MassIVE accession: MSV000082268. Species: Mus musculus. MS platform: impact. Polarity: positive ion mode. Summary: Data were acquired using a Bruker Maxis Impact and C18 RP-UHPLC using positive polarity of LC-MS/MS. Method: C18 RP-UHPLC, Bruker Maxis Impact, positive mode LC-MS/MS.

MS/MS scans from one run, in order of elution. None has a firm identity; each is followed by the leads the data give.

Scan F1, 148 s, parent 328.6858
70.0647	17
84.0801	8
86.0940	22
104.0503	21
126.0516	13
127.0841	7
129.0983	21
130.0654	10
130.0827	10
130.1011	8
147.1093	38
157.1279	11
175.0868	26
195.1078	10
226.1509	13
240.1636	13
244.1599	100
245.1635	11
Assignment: Fragments with one fitting formula: 84.0801 C5H10N+, 70.0647 C4H8N+. No confident formula. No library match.

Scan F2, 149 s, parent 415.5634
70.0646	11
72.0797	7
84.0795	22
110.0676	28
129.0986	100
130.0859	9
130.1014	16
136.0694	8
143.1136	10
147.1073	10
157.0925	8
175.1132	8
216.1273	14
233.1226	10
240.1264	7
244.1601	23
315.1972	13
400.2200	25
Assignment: Fragments with one fitting formula: 84.0795 C5H10N+, 72.0797 C4H10N+, 70.0646 C4H8N+. No confident formula. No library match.

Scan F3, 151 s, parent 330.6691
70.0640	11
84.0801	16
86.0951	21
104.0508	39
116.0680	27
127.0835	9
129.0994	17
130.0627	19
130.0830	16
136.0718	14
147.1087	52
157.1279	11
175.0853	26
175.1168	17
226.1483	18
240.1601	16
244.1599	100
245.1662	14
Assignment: Fragments with one fitting formula: 86.0951 C5H12N+, 84.0801 C5H10N+, 70.0640 C4H8N+. No confident formula. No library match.

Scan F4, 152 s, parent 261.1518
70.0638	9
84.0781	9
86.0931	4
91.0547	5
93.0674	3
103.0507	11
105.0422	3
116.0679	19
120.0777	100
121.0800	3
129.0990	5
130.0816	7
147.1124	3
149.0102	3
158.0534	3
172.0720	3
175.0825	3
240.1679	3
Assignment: No confident formula. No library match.

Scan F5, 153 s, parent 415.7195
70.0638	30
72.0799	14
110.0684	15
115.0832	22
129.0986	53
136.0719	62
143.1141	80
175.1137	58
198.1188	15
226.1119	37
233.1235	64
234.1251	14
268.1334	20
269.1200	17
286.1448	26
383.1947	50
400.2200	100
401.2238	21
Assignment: Fragments with one fitting formula: 72.0799 C4H10N+, 70.0638 C4H8N+. No confident formula. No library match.

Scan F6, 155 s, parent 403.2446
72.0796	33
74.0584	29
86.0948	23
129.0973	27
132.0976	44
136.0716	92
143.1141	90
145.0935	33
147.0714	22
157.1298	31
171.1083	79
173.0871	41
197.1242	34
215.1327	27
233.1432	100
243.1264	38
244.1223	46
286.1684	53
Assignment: Fragments with one fitting formula: 86.0948 C5H12N+, 74.0584 C3H8NO+, 72.0796 C4H10N+. No confident formula. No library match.

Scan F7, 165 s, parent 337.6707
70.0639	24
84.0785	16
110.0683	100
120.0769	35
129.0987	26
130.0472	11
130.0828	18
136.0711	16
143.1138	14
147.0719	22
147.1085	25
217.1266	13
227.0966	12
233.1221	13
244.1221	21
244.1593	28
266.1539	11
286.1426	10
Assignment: Fragments with one fitting formula: 70.0639 C4H8N+. No confident formula. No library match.

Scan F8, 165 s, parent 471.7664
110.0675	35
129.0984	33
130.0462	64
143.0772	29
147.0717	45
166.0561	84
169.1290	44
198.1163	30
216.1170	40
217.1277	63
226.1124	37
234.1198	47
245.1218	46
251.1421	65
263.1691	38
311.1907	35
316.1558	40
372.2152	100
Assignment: No confident formula. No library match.
